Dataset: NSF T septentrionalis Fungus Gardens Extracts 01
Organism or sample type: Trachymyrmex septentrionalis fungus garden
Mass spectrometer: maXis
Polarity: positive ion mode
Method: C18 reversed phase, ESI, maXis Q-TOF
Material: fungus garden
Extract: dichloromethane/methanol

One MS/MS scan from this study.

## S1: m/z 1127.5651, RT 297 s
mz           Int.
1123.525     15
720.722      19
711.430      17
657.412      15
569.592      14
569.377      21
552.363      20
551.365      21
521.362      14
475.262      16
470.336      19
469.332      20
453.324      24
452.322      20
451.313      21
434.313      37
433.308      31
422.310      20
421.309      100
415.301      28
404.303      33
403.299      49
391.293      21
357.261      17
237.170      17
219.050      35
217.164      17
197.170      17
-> Tentative composition C56H87O23+. A better scan would help confirm this.
